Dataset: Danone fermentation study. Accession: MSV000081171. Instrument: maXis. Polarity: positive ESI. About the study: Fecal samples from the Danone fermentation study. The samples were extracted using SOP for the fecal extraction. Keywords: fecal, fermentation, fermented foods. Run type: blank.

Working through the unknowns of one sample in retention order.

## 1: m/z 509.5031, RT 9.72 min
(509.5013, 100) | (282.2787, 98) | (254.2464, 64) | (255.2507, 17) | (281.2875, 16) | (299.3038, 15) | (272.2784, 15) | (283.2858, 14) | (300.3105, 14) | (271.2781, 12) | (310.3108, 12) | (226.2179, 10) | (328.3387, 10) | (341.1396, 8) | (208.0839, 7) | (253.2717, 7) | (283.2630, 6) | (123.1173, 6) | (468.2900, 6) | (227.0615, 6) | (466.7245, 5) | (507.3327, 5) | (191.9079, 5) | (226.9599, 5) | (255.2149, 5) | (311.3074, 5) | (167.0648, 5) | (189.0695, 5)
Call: Best ion formula, uncertain: C32H65N2O2+. Confidence 0.58.
Assigned peaks: 123.1173 = C9H15+; 254.2464 = C16H32NO+; 282.2787 = C18H36NO+; 283.2630 = C18H35O2+; 299.3038 = C18H39N2O+; 310.3108 = C20H40NO+; 509.5013 = precursor
Chance of each structure for C32H64N2O2 [M+H]+: N-[4-(tetradecanoylamino)butyl]tetradecanamide, CCCCCCCCCCCCCC(=O)NCCCCNC(=O)CCCCCCCCCCCCC: 0.05; N-[2-(tetradecanoylamino)ethyl]hexadecanamide, CCCCCCCCCCCCCCCC(=O)NCCNC(=O)CCCCCCCCCCCCC: 0.05; other: 0.90

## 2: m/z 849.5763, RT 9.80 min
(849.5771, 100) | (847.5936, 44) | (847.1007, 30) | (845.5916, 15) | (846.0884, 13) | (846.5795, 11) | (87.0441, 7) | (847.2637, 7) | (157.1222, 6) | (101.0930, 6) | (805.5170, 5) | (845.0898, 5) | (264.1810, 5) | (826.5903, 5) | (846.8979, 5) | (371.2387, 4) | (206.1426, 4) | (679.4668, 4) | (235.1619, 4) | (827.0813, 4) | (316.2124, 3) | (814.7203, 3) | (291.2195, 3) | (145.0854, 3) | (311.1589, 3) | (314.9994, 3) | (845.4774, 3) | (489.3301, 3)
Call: Low-mass fragments fit 157.1222 C9H17O2+, 87.0441 C4H7O2+.

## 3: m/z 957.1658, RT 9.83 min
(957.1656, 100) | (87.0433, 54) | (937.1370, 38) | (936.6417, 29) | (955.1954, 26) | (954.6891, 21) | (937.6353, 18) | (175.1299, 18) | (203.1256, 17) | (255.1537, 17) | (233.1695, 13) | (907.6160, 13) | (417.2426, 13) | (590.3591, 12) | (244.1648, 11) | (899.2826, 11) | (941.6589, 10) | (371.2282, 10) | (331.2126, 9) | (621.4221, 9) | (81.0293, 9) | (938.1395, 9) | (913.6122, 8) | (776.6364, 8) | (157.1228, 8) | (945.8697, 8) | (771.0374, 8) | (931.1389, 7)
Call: Low-mass fragments fit 157.1228 C9H17O2+, 87.0433 C4H7O2+.

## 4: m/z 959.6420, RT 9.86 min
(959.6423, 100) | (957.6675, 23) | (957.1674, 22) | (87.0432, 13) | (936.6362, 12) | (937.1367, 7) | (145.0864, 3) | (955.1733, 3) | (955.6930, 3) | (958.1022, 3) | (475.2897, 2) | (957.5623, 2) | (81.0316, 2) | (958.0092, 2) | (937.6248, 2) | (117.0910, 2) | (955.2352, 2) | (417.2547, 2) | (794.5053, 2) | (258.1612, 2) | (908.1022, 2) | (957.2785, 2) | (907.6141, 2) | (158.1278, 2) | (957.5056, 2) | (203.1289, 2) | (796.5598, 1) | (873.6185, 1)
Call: Low-mass fragments fit 158.1278 C7H16N3O+, 145.0864 C7H13O3+, 117.0910 C6H13O2+, 87.0432 C4H7O2+.

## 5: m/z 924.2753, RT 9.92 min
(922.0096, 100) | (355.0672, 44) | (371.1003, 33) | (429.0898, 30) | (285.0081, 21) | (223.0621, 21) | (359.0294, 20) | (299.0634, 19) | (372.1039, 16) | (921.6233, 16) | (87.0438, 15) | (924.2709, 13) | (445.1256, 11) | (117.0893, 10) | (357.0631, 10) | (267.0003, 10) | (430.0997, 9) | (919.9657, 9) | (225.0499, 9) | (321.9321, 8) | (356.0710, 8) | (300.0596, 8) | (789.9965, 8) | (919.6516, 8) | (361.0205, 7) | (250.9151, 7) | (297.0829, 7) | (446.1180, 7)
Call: Reads as siloxane background ion. A better scan would help confirm this. Confidence 0.93.

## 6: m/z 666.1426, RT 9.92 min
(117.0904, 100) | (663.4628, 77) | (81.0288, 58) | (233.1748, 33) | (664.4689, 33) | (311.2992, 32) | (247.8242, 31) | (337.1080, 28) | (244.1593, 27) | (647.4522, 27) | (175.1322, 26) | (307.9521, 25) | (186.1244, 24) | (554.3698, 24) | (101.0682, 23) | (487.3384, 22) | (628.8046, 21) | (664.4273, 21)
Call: Reads as inorganic or metal-containing ion. A better scan would help confirm this. Confidence 0.78.

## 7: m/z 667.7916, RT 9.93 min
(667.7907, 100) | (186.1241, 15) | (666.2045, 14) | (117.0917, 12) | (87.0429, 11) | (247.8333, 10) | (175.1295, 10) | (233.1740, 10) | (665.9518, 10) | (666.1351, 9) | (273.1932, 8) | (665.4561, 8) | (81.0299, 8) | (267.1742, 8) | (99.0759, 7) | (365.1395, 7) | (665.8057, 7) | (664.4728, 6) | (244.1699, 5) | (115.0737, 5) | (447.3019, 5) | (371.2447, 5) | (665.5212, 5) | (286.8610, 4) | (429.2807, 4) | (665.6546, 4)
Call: Reads as inorganic or metal-containing ion. A better scan would help confirm this. Confidence 0.78.

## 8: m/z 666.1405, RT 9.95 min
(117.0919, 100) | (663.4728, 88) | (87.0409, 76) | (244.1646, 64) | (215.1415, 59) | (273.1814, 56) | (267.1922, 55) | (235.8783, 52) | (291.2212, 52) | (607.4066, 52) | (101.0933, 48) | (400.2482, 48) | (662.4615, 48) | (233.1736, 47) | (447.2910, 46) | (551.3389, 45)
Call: Reads as inorganic or metal-containing ion. A better scan would help confirm this. Confidence 0.78.

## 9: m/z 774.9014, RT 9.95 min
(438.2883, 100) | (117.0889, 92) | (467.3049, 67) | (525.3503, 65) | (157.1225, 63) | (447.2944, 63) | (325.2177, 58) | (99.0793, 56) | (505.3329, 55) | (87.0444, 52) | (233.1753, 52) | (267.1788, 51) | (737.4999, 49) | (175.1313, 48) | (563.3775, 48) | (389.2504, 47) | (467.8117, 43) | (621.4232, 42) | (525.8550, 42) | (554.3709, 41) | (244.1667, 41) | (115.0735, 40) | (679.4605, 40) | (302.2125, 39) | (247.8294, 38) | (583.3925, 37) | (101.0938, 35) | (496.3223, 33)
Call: Low-mass fragments fit 157.1225 C9H17O2+, 87.0444 C4H7O2+.

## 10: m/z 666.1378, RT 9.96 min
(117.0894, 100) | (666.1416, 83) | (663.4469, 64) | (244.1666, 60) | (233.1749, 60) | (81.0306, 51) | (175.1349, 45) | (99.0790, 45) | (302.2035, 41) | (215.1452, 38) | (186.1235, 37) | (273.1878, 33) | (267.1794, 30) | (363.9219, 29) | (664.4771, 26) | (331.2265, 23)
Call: Reads as inorganic or metal-containing ion. A better scan would help confirm this. Confidence 0.77.

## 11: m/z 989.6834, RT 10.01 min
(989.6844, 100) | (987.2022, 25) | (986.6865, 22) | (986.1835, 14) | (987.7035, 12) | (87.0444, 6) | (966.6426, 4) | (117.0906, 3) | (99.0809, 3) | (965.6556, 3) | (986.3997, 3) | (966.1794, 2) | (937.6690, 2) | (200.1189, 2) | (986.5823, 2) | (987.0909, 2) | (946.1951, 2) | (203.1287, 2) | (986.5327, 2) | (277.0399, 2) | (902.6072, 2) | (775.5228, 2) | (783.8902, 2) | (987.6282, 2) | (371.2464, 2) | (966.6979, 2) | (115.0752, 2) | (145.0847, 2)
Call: Low-mass fragments fit 99.0809 C6H11O+, 87.0444 C4H7O2+.

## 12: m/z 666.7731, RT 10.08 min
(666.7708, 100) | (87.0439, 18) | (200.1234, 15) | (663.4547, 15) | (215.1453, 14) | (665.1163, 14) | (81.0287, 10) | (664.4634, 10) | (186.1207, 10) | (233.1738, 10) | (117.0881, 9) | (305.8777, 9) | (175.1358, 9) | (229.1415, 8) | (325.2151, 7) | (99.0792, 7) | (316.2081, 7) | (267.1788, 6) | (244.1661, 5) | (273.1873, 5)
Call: Reads as inorganic or metal-containing ion. A better scan would help confirm this. Confidence 0.76.

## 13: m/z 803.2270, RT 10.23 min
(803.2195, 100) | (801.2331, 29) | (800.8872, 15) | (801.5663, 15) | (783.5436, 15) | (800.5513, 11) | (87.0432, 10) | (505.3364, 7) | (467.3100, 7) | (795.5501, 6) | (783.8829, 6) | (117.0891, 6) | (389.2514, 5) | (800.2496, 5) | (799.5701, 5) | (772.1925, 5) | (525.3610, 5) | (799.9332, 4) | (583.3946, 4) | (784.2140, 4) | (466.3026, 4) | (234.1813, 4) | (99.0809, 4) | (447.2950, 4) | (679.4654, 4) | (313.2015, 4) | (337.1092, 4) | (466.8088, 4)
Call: Low-mass fragments fit 99.0809 C6H11O+, 87.0432 C4H7O2+.

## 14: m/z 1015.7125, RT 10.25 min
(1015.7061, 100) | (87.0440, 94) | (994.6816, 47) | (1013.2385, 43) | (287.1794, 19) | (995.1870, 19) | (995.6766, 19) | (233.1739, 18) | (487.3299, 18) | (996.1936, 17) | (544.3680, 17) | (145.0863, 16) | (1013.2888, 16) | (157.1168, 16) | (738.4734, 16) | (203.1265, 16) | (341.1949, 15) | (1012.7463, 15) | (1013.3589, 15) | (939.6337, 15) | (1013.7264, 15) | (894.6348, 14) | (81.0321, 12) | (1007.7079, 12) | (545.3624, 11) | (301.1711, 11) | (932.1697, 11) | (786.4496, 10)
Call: Low-mass fragments fit 145.0863 C7H13O3+, 87.0440 C4H7O2+.

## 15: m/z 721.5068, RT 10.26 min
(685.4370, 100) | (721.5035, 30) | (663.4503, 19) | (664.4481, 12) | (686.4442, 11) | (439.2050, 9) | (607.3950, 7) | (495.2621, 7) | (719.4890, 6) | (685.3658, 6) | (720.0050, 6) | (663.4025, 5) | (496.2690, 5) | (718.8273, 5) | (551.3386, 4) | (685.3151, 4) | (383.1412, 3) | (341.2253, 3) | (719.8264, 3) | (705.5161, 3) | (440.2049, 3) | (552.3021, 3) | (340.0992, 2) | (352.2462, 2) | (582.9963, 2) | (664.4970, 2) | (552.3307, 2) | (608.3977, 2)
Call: Best ion formula, uncertain: C44H70N2O4P+. This ion alone may not settle the call. Much of the strong signal is not assigned to this ion.

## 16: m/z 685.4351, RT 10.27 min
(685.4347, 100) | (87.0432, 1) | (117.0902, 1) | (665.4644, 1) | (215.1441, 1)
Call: Ion formula C42H63NaO4P+; adduct and structure open. This ion alone may not settle the call.

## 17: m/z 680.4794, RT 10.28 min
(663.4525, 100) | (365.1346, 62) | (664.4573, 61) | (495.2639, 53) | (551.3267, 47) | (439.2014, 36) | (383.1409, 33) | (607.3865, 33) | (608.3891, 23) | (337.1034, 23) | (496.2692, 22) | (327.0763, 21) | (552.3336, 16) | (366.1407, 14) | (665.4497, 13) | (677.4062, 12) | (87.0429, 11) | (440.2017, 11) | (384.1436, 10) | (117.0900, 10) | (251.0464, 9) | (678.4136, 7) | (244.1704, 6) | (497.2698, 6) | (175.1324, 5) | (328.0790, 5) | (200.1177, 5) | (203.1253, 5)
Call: Likely Tris(2,4-di-tert-butylphenyl)phosphate, CC(C)(C)c1ccc(OP(=O)(Oc2ccc(C(C)(C)C)cc2C(C)(C)C)Oc2ccc(C(C)(C)C)cc2C(C)(C)C)c(C(C)(C)C)c1 (C42H63O4P, [M+NH4]+). Confidence 0.79.
Assigned peaks: 244.1704 = C16H22NO+; 251.0464 = C12H12O4P+; 327.0763 = C18H16O4P+; 383.1409 = C22H24O4P+; 439.2014 = C26H32O4P+; 495.2639 = C30H40O4P+; 551.3267 = C34H48O4P+; 552.3336 = C34H49O4P+•; 663.4525 = C42H64O4P+ (NH3 lost); 664.4573 = C42H65O4P+•
Chance of each structure for C42H63O4P [M+NH4]+: Tris(2,4-di-tert-butylphenyl)phosphate, CC(C)(C)c1ccc(OP(=O)(Oc2ccc(C(C)(C)C)cc2C(C)(C)C)Oc2ccc(C(C)(C)C)cc2C(C)(C)C)c(C(C)(C)C)c1: 0.79; other: 0.21

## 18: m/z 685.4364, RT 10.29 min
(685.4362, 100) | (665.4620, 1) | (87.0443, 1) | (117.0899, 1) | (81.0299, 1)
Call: Best ion formula, uncertain: C42H63NaO4P+. This ion alone may not settle the call.

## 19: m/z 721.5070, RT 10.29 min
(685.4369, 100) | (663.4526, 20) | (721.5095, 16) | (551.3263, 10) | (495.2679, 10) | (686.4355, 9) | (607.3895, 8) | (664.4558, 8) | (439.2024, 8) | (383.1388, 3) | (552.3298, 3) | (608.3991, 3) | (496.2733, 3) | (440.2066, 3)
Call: Best ion formula, uncertain: C44H70N2O4P+. This ion alone may not settle the call. Much of the strong signal is not assigned to this ion.
